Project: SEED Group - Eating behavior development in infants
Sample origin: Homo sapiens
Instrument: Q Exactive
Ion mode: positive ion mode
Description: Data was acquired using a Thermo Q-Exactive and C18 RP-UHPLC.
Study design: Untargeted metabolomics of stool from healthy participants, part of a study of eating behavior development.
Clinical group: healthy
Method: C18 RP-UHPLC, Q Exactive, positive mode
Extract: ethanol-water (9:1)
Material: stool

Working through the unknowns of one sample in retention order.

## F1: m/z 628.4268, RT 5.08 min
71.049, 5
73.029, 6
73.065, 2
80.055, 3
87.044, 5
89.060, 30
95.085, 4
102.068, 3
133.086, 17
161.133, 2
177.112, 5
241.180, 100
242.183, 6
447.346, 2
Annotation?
Likely formula C30H58O12 ([M+NH4]+, ion C30H62NO12+). Confidence 0.85.
Annotated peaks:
  71.049 C4H7O+
  73.029 C3H5O2+
  87.044 C4H7O2+
  89.060 C4H9O2+
  95.085 C7H11+
  177.112 C8H17O4+
  241.180 C14H25O3+

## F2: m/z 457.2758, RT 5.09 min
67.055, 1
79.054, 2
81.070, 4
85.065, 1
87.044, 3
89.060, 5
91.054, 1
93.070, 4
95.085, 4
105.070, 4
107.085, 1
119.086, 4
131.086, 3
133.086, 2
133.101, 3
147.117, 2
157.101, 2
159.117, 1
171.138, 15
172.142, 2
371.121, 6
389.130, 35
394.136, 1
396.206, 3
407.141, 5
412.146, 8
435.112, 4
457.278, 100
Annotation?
Low-mass fragments fit 171.138 C10H19O2+, 157.101 C12H13+, 147.117 C11H15+, 131.086 C10H11+, 119.086 C9H11+, 105.070 C8H9+, 95.085 C7H11+, 93.070 C7H9+, 89.060 C4H9O2+, 87.044 C4H7O2+, 81.070 C6H9+, 79.054 C6H7+.

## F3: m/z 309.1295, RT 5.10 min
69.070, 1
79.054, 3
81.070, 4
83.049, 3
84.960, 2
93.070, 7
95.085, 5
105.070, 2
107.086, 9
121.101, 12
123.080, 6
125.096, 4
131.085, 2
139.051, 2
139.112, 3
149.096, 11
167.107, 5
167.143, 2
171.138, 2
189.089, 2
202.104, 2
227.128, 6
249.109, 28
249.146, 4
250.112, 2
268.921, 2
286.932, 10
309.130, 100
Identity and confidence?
Likely formula C14H22O6 ([M+Na]+, ion C14H22NaO6+). Confidence 0.72.
Annotated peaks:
  69.070 C5H9+
  79.054 C6H7+
  81.070 C6H9+
  83.049 C5H7O+
  93.070 C7H9+
  95.085 C7H11+
  105.070 C8H9+
  107.086 C8H11+
  121.101 C9H13+ (loss of C5H9NaO6)
  123.080 C8H11O+ (loss of C6H11NaO5)
  125.096 C8H13O+ (loss of C6H9NaO5)
  131.085 C10H11+ (loss of C4H11NaO6)
  139.112 C9H15O+ (loss of C5H7NaO5)
  149.096 C10H13O+ (loss of C4H9NaO5)
  167.107 C10H15O2+ (loss of C4H7NaO4)
  167.143 C11H19O+ (loss of C3H3NaO5)
  171.138 C10H19O2+ (loss of C4H3NaO4)
  189.089 C10H14NaO2+ (loss of C4H8O4)
  227.128 C12H19O4+ (loss of C2H3NaO2)
  249.109 C12H18NaO4+ (loss of C2H4O2)
  309.130 precursor

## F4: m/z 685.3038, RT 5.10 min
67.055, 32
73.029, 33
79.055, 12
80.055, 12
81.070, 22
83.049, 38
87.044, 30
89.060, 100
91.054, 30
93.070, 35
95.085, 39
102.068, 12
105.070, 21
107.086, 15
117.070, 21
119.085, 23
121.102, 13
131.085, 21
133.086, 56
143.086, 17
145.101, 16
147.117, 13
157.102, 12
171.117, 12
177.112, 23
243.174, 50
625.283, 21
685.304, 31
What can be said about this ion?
Tentative formulas, best first: C31H50NaO15+ (score 0.14, explains 100%); C26H54O18P+ (score 0.11, explains 100%). Neutral losses: C2H4O2 to 625.283. Low-mass fragments fit 171.117 C13H15+, 157.102 C12H13+, 147.117 C11H15+, 145.101 C11H13+, 143.086 C11H11+, 131.085 C10H11+, 121.102 C9H13+, 119.085 C9H11+, 117.070 C9H9+, 107.086 C8H11+, 105.070 C8H9+, 95.085 C7H11+, 93.070 C7H9+, 91.054 C7H7+, 89.060 C4H9O2+, 87.044 C4H7O2+, 83.049 C5H7O+, 81.070 C6H9+, 79.055 C6H7+, 73.029 C3H5O2+, 67.055 C5H7+.

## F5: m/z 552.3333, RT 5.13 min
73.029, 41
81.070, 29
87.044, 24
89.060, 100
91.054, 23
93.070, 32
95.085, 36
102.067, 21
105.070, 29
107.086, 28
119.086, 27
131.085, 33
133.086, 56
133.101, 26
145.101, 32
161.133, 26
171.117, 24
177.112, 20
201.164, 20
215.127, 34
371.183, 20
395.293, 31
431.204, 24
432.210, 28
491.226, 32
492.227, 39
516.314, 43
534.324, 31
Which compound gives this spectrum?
Best ion formula, uncertain: C33H46NO6+. A better scan would help confirm this. Confidence 0.78.
Annotated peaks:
  73.029 C3H5O2+
  81.070 C6H9+
  87.044 C4H7O2+
  91.054 C7H7+
  93.070 C7H9+
  95.085 C7H11+
  105.070 C8H9+
  107.086 C8H11+
  119.086 C9H11+
  131.085 C10H11+
  145.101 C11H13+
  161.133 C12H17+
  171.117 C13H15+
  201.164 C15H21+
  215.127 C11H19O4+
  395.293 C27H39O2+ (loss of C6H7NO4)

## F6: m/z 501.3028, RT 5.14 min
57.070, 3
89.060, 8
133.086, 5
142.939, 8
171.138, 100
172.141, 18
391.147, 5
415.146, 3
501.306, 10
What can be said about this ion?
Best ion formula, uncertain: C22H41N6O7+. The call may need more than this one scan. Confidence 0.59.
Annotated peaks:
  89.060 C4H9O2+
  171.138 C10H19O2+
  501.306 precursor

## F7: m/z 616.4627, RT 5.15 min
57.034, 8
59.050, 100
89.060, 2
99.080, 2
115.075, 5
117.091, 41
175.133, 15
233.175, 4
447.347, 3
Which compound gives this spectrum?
[M+NH4]+ of C30H62O11, probably PPG (10), CC(O)COC(C)COC(C)COC(C)COC(C)COC(C)COC(C)COC(C)COC(C)COC(C)CO. Likely class: Organooxygen compounds. Confidence 0.81.
Structure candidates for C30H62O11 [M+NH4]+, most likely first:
  PPG (10), CC(O)COC(C)COC(C)COC(C)COC(C)COC(C)COC(C)COC(C)COC(C)COC(C)CO 0.81
  CC(O)COC(C)COC(C)COC(C)COC(C)COCC(C)OCC(C)OCC(C)OCC(C)OCC(C)O 0.06
  something else 0.13
Annotated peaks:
  57.034 C3H5O+
  59.050 C3H7O+
  115.075 C6H11O2+
  117.091 C6H13O2+
  175.133 C9H19O3+
  233.175 C12H25O4+

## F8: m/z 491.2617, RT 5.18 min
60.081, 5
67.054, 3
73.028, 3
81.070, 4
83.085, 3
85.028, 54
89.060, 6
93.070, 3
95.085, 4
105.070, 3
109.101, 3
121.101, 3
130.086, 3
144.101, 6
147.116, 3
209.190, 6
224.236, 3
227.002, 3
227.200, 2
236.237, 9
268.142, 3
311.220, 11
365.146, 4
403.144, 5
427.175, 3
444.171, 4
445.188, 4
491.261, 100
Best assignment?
Low-mass fragments fit 147.116 C11H15+, 144.101 C7H14NO2+, 121.101 C9H13+, 109.101 C8H13+, 105.070 C8H9+, 95.085 C7H11+, 93.070 C7H9+, 89.060 C4H9O2+, 85.028 C4H5O2+, 81.070 C6H9+, 73.028 C3H5O2+, 67.054 C5H7+, 60.081 C3H10N+.

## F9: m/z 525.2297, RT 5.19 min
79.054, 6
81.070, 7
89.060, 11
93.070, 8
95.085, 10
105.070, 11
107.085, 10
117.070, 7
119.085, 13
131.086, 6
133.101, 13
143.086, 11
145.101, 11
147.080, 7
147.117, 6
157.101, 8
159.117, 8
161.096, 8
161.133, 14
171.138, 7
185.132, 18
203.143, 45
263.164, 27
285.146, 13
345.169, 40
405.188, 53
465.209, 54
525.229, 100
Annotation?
Likely formula C24H38O11 ([M+Na]+, ion C24H38NaO11+). Confidence 0.75.
Annotated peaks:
  79.054 C6H7+
  81.070 C6H9+
  89.060 C4H9O2+
  93.070 C7H9+
  95.085 C7H11+
  105.070 C8H9+
  107.085 C8H11+
  117.070 C9H9+
  119.085 C9H11+
  131.086 C10H11+
  143.086 C11H11+
  145.101 C11H13+
  147.080 C10H11O+
  147.117 C11H15+
  157.101 C12H13+
  159.117 C12H15+
  161.096 C11H13O+
  161.133 C12H17+
  171.138 C10H19O2+
  185.132 C14H17+
  203.143 C14H19O+
  263.164 C16H23O3+
  285.146 C16H22NaO3+
  405.188 C20H30NaO7+ (loss of C4H8O4)
  465.209 C22H34NaO9+ (loss of C2H4O2)
  525.229 precursor

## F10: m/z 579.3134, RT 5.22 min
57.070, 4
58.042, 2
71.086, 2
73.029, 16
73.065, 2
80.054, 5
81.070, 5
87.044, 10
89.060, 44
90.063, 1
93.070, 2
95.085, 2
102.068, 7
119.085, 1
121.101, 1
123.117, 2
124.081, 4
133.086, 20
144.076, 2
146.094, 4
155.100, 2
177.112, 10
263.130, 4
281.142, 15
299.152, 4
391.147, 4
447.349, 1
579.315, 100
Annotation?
Low-mass fragments fit 89.060 C4H9O2+, 87.044 C4H7O2+, 81.070 C6H9+, 73.065 C4H9O+, 73.029 C3H5O2+, 57.070 C4H9+.

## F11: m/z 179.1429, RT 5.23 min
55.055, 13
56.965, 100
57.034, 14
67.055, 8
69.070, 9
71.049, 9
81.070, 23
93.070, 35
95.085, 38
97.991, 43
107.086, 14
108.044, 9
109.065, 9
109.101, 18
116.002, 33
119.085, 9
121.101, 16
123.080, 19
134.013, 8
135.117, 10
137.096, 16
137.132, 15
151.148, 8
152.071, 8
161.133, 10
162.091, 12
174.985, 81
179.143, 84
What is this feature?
Composition C12H19O+; not identified further.

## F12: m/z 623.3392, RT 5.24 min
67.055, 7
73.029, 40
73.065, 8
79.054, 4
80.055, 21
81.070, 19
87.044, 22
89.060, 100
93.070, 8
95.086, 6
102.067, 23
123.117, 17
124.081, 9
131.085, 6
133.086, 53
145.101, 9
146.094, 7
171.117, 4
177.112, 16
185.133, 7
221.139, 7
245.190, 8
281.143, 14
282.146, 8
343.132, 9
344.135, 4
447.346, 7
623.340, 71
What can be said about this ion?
Low-mass fragments fit 145.101 C11H13+, 131.085 C10H11+, 123.117 C9H15+, 95.086 C7H11+, 93.070 C7H9+, 89.060 C4H9O2+, 87.044 C4H7O2+, 81.070 C6H9+, 73.065 C4H9O+, 73.029 C3H5O2+, 67.055 C5H7+.

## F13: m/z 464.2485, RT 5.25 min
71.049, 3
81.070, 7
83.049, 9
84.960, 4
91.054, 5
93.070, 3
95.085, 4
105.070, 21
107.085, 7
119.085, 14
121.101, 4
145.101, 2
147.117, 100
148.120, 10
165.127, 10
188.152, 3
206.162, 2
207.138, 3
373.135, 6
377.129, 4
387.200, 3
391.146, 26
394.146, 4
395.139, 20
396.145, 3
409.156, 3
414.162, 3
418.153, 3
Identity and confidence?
Likely formula C21H34O10 ([M+NH4]+, ion C21H38NO10+). Likely class: Carboxylic acids and derivatives. Confidence 0.88.
Annotated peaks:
  81.070 C6H9+
  83.049 C5H7O+
  91.054 C7H7+
  105.070 C8H9+
  107.085 C8H11+
  119.085 C9H11+
  147.117 C11H15+
  165.127 C11H17O+

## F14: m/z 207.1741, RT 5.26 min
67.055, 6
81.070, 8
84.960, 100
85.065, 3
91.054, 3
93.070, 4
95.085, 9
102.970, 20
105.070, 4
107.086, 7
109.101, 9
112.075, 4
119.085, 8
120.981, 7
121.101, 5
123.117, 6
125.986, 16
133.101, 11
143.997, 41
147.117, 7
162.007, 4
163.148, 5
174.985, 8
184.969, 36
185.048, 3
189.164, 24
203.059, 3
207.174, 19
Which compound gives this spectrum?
Composition C14H23O+; not identified further. Some main peaks are unassigned, so the spectrum may be mixed.

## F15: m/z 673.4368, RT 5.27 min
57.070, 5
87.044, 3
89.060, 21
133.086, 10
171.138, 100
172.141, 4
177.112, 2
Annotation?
[M+H]+ of C32H64O14; best candidate, uncertain: CCCCCCCC(=O)OCCOCCOCCOCCOCCOCCOCCOCCOCCOCCOCCOCCO. Confidence 0.69.
Structure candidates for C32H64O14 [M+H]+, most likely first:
  CCCCCCCC(=O)OCCOCCOCCOCCOCCOCCOCCOCCOCCOCCOCCOCCO 0.69
  CCCCC(CC)C(=O)OCCOCCOCCOCCOCCOCCOCCOCCOCCOCCOCCOCCO 0.08
  something else 0.23
Annotated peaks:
  57.070 C4H9+
  89.060 C4H9O2+
  171.138 C10H19O2+

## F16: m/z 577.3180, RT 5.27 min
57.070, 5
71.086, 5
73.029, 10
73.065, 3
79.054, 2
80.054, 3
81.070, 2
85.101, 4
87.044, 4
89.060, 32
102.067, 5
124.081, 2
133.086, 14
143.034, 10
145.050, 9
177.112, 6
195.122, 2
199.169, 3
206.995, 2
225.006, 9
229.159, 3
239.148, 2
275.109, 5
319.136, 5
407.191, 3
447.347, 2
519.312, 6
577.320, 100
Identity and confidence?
Best ion formula, uncertain: C26H50NaO12+. Confidence 0.70.
Structure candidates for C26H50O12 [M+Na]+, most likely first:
  CCCCCCCC(=O)OCCOCCOCCOCCOCCOCCOCCOCCOCC(=O)O 0.33
  CCCCC(CC)C(=O)OCCOCCOCCOCCOCCOCCOCCOCCOCC(=O)O 0.19
  something else 0.48
Annotated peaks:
  57.070 C4H9+
  71.086 C5H11+
  73.029 C3H5O2+
  73.065 C4H9O+
  79.054 C6H7+
  81.070 C6H9+
  85.101 C6H13+
  87.044 C4H7O2+
  89.060 C4H9O2+
  143.034 C6H7O4+
  145.050 C6H9O4+
  177.112 C8H17O4+
  195.122 C8H19O5+
  199.169 C12H23O2+
  229.159 C16H21O+
  239.148 C10H23O6+
  275.109 C10H20NaO7+
  319.136 C12H24NaO8+
  407.191 C18H31O10+ (loss of C8H19NaO2)
  519.312 C24H48NaO10+ (loss of C2H2O2)
  577.320 precursor

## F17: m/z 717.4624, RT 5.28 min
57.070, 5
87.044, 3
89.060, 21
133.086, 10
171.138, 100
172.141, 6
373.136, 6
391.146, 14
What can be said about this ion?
Likely formula C34H68O15 ([M+H]+, ion C34H69O15+). Likely class: Fatty Acyls. Confidence 0.84.
Structure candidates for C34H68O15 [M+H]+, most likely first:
  CCCCCCCC(=O)OCCOCCOCCOCCOCCOCCOCCOCCOCCOCCOCCOCCOCCO 0.41
  CCCCC(CC)C(=O)OCCOCCOCCOCCOCCOCCOCCOCCOCCOCCOCCOCCOCCO 0.24
  something else 0.35
Annotated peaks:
  57.070 C4H9+
  89.060 C4H9O2+
  171.138 C10H19O2+

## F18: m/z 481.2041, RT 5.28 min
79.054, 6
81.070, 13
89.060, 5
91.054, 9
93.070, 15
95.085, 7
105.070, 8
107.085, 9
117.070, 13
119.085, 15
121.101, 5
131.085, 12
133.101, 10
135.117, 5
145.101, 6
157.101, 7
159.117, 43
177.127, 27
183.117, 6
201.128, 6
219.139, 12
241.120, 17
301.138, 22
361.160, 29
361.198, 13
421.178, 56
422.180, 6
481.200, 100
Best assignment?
Low-mass fragments fit 159.117 C12H15+, 157.101 C12H13+, 145.101 C11H13+, 135.117 C10H15+, 131.085 C10H11+, 121.101 C9H13+, 119.085 C9H11+, 117.070 C9H9+, 107.085 C8H11+, 105.070 C8H9+, 95.085 C7H11+, 93.070 C7H9+, 91.054 C7H7+, 89.060 C4H9O2+, 81.070 C6H9+, 79.054 C6H7+.

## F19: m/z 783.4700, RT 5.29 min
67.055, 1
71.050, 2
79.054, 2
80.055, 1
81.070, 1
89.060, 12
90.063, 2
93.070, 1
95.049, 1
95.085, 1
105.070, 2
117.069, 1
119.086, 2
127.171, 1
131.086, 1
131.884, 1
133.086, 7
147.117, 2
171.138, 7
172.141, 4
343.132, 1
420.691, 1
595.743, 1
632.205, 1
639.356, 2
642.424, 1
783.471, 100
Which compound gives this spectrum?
[M+Na]+ of C36H72O16; best candidate, uncertain: CCCCCCCC(=O)OCCOCCOCCOCCOCCOCCOCCOCCOCCOCCOCCOCCOCCOCCO. This ion alone may not settle the call. Confidence 0.63.
Annotated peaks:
  67.055 C5H7+
  71.050 C4H7O+
  79.054 C6H7+
  81.070 C6H9+
  89.060 C4H9O2+
  93.070 C7H9+
  95.049 C6H7O+
  95.085 C7H11+
  105.070 C8H9+
  117.069 C9H9+
  119.086 C9H11+
  131.086 C10H11+
  147.117 C11H15+
  171.138 C10H19O2+
  343.132 C23H19O3+
  639.356 C28H56NaO14+ (loss of C8H16O2)
  783.471 precursor
